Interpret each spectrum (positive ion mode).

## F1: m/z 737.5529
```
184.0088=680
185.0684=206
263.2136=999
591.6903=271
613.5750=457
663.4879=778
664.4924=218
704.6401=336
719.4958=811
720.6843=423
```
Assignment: Ion formula probably C42H78N2O6P+. A better scan would help confirm this. RT = 3957 s

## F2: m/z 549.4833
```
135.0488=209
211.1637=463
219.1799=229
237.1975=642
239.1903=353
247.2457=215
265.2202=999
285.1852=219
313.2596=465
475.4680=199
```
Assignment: Ion formula C35H65O4+; adduct and structure open. A better scan would help confirm this. RT = 3965 s

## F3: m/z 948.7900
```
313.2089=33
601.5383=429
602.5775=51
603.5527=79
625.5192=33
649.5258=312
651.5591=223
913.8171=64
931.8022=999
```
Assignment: Ion formula probably C61H106NO6+. A better scan would help confirm this. RT = 3964 s

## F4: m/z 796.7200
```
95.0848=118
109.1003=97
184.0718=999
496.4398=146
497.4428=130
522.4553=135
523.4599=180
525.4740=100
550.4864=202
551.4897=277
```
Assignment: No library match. Formula: undetermined. By mass alone: 109.1003 C8H13+, 95.0848 C7H11+. RT = 3966 s

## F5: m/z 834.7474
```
521.4932=73
535.4971=992
537.5262=80
549.5218=999 C36H69O3+
561.5264=347
563.5226=923
575.5231=294
577.5521=113 C38H73O3+
589.5383=607
817.7669=331
```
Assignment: Ion formula probably C52H100NO6+. A better scan would help confirm this. Estimated probability 0.70. RT = 4005 s

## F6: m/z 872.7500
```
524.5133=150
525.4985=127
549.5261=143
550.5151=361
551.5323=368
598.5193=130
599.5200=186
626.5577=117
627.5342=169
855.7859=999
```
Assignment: Ion formula probably C55H100NO6+. What was isolated is the M+2 isotope of that ion. RT = 3955 s

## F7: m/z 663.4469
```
132.9258=44
137.9003=42
192.2418=42
234.9898=54
313.8041=47
383.1363=153 C22H24O4P+
439.1993=569 C26H32O4P+
495.2617=999 C30H40O4P+
551.3241=176 C34H48O4P+
612.0512=42
```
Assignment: [M+H]+ of C42H63O4P; probably Tris(2,4-di-tert-butylphenyl)phosphate, CC(C)(C)c1ccc(OP(=O)(Oc2ccc(C(C)(C)C)cc2C(C)(C)C)Oc2ccc(C(C)(C)C)cc2C(C)(C)C)c(C(C)(C)C)c1 or a near isomer. Class: Organic phosphoric acids and derivatives. Estimated probability 0.81. RT = 3990 s.
Chance of each structure for C42H63O4P [M+H]+: Tris(2,4-di-tert-butylphenyl)phosphate, CC(C)(C)c1ccc(OP(=O)(Oc2ccc(C(C)(C)C)cc2C(C)(C)C)Oc2ccc(C(C)(C)C)cc2C(C)(C)C)c(C(C)(C)C)c1: 0.42; tris(3,5-ditert-butylphenyl) phosphate, CC(C)(C)c1cc(OP(=O)(Oc2cc(C(C)(C)C)cc(C(C)(C)C)c2)Oc2cc(C(C)(C)C)cc(C(C)(C)C)c2)cc(C(C)(C)C)c1: 0.03; not listed: 0.55

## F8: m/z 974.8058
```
625.5323=266
627.5534=278
628.5729=89
629.5806=426 C42H77O3+
651.5678=60 C44H75O3+
653.5764=236
675.5997=100 C47H79O2+
701.5898=234 C44H79NO5+•
939.8149=64
957.8215=999
```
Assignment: Ion formula probably C63H108NO6+. A better scan would help confirm this. Estimated probability 0.79. RT = 4013 s

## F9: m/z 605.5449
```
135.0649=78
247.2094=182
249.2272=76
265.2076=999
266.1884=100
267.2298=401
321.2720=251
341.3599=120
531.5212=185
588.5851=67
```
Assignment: Ion formula C39H73O4+; adduct and structure open. A better scan would help confirm this. RT = 3997 s

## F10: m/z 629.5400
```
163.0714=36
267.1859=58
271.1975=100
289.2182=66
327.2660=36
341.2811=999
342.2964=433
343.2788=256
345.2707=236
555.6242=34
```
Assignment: Ion formula probably C41H71O4+. What was isolated is the M+2 isotope of that ion. RT = 4017 s

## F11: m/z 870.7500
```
285.2014=59
313.2462=63
523.5002=318
549.5122=119
551.5211=999
552.1810=38
569.4971=31
597.5199=325 C40H69O3+
625.5607=78
853.7788=561
```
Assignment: Ion formula C55H100NO6+; adduct and structure open. Class: Glycerolipids. A better scan would help confirm this. Estimated probability 0.94. RT = 3993 s

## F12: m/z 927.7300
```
351.2138=147 C20H31O5+
577.5907=100
580.6776=46
599.5489=999
623.4977=43
643.5486=51
645.5187=833
671.5384=913
672.4809=41
910.8434=267
```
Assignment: Ion formula probably C59H100NaO6+. RT = 4016 s

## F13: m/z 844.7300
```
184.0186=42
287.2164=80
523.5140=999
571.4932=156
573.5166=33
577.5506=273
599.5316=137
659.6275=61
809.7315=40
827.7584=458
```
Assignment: Ion formula probably C53H98NO6+. A better scan would help confirm this. RT = 3972 s

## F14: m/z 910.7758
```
282.9511=55
563.5126=389 C40H67O+
589.5051=277 C37H67NO4+•
611.5079=131
625.5096=220
637.5113=192 C42H69O4+
650.5223=312 C43H70O4+•
651.5319=84 C43H71O4+
875.7294=58
893.7631=999
```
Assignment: Ion formula probably C58H104NO6+. Class: Glycerolipids. Estimated probability 0.82. RT = 4001 s

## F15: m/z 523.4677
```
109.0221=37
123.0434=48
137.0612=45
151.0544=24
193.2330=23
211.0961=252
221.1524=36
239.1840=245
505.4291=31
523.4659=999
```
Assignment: Ion formula C33H63O4+; adduct and structure open. A better scan would help confirm this. RT = 3985 s

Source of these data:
Organism or sample type: Homo sapiens
Acquired on: LTQ Orbitrap Velos
Preparation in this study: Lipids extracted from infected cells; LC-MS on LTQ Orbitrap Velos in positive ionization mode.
Strain: 2B4
Treatment: icSARS-CoV delta ORF6 mutant infection
Material: cells
Time: 12 h post-infection
Method: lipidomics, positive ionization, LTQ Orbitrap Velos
Dose: MOI 5
Title: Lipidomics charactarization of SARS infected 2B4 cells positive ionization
